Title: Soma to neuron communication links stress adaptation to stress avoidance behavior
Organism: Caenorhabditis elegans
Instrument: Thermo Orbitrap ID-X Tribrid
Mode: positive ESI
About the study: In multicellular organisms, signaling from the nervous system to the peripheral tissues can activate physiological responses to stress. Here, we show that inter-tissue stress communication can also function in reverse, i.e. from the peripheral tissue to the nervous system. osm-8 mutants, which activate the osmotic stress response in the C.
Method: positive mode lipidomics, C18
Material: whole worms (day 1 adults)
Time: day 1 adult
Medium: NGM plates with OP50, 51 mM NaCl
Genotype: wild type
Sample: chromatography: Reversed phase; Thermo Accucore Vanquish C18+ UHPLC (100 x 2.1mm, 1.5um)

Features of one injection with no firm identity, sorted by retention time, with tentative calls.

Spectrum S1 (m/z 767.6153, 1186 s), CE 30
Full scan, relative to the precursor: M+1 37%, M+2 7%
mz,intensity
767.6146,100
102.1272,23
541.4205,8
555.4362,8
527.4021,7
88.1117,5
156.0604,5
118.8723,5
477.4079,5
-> Composition C47H84NaO6+; not identified further. Another ion of the same compound would help confirm this.

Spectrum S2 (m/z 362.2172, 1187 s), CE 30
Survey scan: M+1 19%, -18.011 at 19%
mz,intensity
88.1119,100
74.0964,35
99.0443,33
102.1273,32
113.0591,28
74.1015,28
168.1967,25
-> Ion formula probably C17H32NO7+.
Assigned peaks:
- 74.0964 C4H12N+
- 88.1119 C5H14N+
- 99.0443 C5H7O2+
- 102.1273 C6H16N+
- 113.0591 C6H9O2+

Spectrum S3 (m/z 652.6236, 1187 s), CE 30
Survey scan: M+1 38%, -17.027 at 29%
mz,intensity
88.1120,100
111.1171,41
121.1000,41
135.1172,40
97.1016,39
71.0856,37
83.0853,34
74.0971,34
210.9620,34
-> Ion formula probably C41H82NO4+.
Assigned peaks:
- 71.0856 C5H11+
- 83.0853 C6H11+
- 97.1016 C7H13+
- 111.1171 C8H15+
- 121.1000 C9H13+
- 135.1172 C10H15+

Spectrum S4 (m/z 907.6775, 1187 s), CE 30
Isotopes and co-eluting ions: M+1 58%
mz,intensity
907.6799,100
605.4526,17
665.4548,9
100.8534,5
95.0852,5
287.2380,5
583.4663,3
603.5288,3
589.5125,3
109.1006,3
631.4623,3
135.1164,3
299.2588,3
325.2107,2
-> Ion formula probably C58H92NaO6+.
Assigned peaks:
- 95.0852 C7H11+
- 109.1006 C8H13+
- 135.1164 C10H15+
- 605.4526 C38H62NaO4+
- 907.6799 C58H92NaO6+ precursor

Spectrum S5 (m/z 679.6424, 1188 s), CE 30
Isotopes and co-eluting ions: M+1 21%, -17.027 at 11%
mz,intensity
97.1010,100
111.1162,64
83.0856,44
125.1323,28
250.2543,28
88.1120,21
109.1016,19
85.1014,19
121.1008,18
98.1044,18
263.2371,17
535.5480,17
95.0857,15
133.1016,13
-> Ion formula probably C43H84NO4+. What was isolated is the M+1 isotope of that ion.

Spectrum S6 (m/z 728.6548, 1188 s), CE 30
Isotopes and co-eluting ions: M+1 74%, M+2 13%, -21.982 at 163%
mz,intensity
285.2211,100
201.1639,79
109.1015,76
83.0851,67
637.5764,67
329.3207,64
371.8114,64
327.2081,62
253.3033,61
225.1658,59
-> Ion formula probably C47H86NO4+. A better scan would help confirm this.
Assigned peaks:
- 83.0851 C6H11+
- 109.1015 C8H13+
- 201.1639 C15H21+
- 285.2211 C20H29O+
- 637.5764 C43H75NO2+•

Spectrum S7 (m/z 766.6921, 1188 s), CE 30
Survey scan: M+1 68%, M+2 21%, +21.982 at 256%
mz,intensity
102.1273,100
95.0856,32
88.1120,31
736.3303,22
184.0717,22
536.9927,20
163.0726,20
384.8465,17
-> Ion formula probably C47H92NO6+. A better scan would help confirm this.
Assigned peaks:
- 95.0856 C7H11+
- 184.0717 C9H12O4+•

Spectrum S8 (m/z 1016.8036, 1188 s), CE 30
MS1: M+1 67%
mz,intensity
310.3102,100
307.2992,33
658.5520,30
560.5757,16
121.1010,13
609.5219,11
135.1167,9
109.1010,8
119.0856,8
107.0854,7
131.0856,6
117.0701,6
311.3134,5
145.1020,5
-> Ion formula probably C61H111NO8P+.
Assigned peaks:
- 107.0854 C8H11+
- 109.1010 C8H13+
- 117.0701 C9H9+
- 119.0856 C9H11+
- 121.1010 C9H13+
- 131.0856 C10H11+
- 135.1167 C10H15+
- 307.2992 C21H39O+
- 310.3102 C20H40NO+
- 560.5757 C38H74NO+
- 658.5520 C38H77NO5P+
Ranked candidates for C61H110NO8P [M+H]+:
- CCC=CCC=CCC=CCC=CCC=CCCCC(=O)OC(COCCCCCCCCCCCCC=CCCCC)COP(=O)(O)OCCNC(=O)CCCCCCCCCCCCCCCCC, p=0.17
- CCC=CCC=CCC=CCC=CCC=CCC=CCCC(=O)OC(COCCCCCCCCCCCCCCCC)COP(=O)(O)OCCNC(=O)CCCCCCCCCCCCCCCCC, p=0.04
- something else, p=0.79

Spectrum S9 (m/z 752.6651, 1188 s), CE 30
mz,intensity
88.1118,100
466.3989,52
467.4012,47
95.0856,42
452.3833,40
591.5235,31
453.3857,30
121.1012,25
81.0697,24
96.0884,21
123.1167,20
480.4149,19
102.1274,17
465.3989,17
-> By mass alone: 123.1167 C9H15+, 121.1012 C9H13+, 102.1274 C6H16N+, 95.0856 C7H11+, 88.1118 C5H14N+, 81.0697 C6H9+. No formula scored well. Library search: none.

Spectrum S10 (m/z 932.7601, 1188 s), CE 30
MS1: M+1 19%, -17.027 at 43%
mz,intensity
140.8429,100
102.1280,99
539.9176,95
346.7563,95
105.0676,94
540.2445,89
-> Ion formula probably C60H100NO6+. What was isolated is the M+2 isotope of that ion.

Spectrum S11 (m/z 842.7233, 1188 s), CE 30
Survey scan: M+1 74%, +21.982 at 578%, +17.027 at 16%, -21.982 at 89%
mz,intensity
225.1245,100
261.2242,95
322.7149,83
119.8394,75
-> Ion formula probably C53H96NO6+. Some main peaks are unassigned, so the spectrum may be mixed.

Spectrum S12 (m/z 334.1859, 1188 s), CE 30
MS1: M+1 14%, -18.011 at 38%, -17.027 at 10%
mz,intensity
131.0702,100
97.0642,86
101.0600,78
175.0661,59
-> Ion formula probably C15H28NO7+. A better scan would help confirm this.
Assigned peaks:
- 97.0642 C6H9O+
- 101.0600 C5H9O2+
- 131.0702 C6H11O3+

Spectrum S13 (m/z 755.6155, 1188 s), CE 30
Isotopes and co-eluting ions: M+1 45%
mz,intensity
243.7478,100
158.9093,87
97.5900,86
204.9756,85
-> Composition C46H84NaO6+; not identified further. A better scan would help confirm this. Some main peaks are unassigned, so the spectrum may be mixed.

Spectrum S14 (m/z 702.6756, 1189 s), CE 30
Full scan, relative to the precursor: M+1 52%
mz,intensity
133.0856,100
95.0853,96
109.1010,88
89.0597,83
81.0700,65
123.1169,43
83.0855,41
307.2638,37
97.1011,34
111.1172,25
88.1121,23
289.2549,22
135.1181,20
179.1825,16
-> By mass alone: 133.0856 C6H13O3+, 123.1169 C9H15+, 109.1010 C8H13+, 97.1011 C7H13+, 95.0853 C7H11+, 89.0597 C4H9O2+, 88.1121 C5H14N+, 83.0855 C6H11+, 81.0700 C6H9+. Often a marker: 133.0856 (polyethylene glycol unit), 89.0597 (polyethylene glycol unit); isomers are possible. No formula scored well. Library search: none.

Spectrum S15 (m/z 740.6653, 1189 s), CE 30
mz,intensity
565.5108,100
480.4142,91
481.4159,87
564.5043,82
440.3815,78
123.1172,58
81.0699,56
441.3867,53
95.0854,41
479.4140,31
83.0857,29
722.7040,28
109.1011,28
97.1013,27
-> By mass alone: 109.1011 C8H13+, 97.1013 C7H13+, 95.0854 C7H11+, 83.0857 C6H11+, 81.0699 C6H9+. No formula scored well. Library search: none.

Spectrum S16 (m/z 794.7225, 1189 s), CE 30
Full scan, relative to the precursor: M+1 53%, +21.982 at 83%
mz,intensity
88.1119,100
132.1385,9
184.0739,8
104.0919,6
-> Ion formula probably C49H96NO6+.
Assigned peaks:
- 88.1119 C5H14N+
- 132.1385 C7H18NO+

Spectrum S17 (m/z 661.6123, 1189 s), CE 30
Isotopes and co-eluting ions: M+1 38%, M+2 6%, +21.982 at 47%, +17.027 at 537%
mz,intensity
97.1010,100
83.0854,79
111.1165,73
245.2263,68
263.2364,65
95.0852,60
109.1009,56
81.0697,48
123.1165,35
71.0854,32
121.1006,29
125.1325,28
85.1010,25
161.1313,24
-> Ion formula probably C43H81O4+.
Assigned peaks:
- 71.0854 C5H11+
- 81.0697 C6H9+
- 83.0854 C6H11+
- 85.1010 C6H13+
- 95.0852 C7H11+
- 97.1010 C7H13+
- 109.1009 C8H13+
- 111.1165 C8H15+
- 121.1006 C9H13+
- 123.1165 C9H15+
- 125.1325 C9H17+
- 161.1313 C12H17+
- 245.2263 C18H29+
- 263.2364 C18H31O+

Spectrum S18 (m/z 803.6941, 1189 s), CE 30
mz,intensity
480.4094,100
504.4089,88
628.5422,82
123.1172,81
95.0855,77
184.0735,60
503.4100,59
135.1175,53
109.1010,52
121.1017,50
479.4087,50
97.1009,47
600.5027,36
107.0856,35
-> By mass alone: 109.1010 C8H13+, 107.0856 C8H11+, 97.1009 C7H13+, 95.0855 C7H11+. No formula scored well. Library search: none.

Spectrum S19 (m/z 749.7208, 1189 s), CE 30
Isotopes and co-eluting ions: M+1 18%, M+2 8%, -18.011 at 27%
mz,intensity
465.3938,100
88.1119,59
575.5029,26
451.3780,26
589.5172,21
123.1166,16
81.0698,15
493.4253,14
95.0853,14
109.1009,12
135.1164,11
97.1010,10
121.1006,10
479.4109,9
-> By mass alone: 135.1164 C10H15+, 123.1166 C9H15+, 121.1006 C9H13+, 109.1009 C8H13+, 97.1010 C7H13+, 95.0853 C7H11+, 88.1119 C5H14N+, 81.0698 C6H9+. No formula scored well. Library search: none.

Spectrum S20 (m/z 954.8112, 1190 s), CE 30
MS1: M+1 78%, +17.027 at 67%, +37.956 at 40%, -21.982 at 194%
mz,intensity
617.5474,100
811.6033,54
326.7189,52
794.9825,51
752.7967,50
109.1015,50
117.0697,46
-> Tentatively the lipid HexCer 54:5;O2 (C60H109NO8, [M+H-H2O]+).

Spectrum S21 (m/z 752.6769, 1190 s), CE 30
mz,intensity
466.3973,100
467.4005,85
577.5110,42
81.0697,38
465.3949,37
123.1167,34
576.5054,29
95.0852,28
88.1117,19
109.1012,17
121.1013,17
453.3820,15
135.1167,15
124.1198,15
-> Ion formula probably C46H90NO6+. A better scan would help confirm this.

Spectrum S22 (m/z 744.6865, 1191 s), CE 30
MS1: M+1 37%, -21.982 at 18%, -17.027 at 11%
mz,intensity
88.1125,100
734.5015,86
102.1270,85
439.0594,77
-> Ion formula probably C48H90NO4+. A better scan would help confirm this.

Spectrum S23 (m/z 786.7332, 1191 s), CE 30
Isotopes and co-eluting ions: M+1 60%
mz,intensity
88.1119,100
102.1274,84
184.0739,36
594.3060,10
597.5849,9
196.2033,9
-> By mass alone: 102.1274 C6H16N+, 88.1119 C5H14N+. No formula scored well. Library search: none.

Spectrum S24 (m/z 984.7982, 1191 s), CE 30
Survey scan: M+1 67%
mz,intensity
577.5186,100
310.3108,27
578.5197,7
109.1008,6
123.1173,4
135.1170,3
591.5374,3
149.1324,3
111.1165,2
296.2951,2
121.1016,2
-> Tentatively CCCCCCCCC=CCCCCCCCCCCCCCC(=O)OC(COC(=O)CCCCCCCCC)COP(=O)(O)OCCNC(=O)CCCCCCCCCCCCCCCCC or a related isomer (C57H110NO9P, [M+H]+). Class: Glycerophospholipids.
Assigned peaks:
- 109.1008 C8H13+
- 123.1173 C9H15+
- 310.3108 C20H40NO+
- 577.5186 C37H69O4+
Ranked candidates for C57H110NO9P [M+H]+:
- CCCCCCCCC=CCCCCCCCC(=O)OC(COC(=O)CCCCCCCCCCCCCCC)COP(=O)(O)OCCNC(=O)CCCCCCCCCCCCCCCCC, p=0.30
- CCCCCCC=CCCCCCCCCCC(=O)OCC(COP(=O)(O)OCCNC(=O)CCCCCCCCCCCCCCCCC)OC(=O)CCCCCCCCCCCCCCC, p=0.17
- CCCCCCCCC=CCCCCCCCCCCCCCCCC(=O)OC(COC(=O)CCCCCCC)COP(=O)(O)OCCNC(=O)CCCCCCCCCCCCCCCCC, p=0.04
- CCCCCCCCC=CCCCCCCCCCCCCCC(=O)OC(COC(=O)CCCCCCCCC)COP(=O)(O)OCCNC(=O)CCCCCCCCCCCCCCCCC, p=0.04
- something else, p=0.45

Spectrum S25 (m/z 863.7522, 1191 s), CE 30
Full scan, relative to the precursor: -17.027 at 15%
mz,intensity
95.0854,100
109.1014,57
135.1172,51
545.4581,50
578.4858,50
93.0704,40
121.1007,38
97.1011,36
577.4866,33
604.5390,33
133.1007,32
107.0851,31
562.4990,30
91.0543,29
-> Ion formula probably C53H100NO7+. What was isolated is the M+1 isotope of that ion.

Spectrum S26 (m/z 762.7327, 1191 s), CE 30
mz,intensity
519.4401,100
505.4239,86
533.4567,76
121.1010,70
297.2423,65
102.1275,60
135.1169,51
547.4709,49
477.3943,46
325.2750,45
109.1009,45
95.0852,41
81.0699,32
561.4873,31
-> By mass alone: 135.1169 C10H15+, 121.1010 C9H13+, 109.1009 C8H13+, 102.1275 C6H16N+, 95.0852 C7H11+, 81.0699 C6H9+. No formula scored well. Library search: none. The spectrum may be mixed.

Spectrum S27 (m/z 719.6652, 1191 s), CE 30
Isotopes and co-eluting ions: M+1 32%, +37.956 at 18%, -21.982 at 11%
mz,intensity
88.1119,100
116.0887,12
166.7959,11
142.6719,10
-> Ion formula probably C45H87N2O4+. Another ion of the same compound would help confirm this.
Assigned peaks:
- 88.1119 C5H14N+

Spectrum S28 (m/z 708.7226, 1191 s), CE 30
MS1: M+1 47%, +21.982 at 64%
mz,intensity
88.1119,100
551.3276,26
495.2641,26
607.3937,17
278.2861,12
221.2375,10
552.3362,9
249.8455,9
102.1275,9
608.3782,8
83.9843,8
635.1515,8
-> By mass alone: 102.1275 C6H16N+, 88.1119 C5H14N+. Tentative formulas, best first: C46H94NO3+, score 0.37. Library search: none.

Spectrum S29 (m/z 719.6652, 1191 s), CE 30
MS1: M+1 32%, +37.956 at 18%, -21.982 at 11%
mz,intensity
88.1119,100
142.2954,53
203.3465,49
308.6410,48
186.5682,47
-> Ion formula probably C45H87N2O4+. Another ion of the same compound would help confirm this. Some main peaks are unassigned, so the spectrum may be mixed.
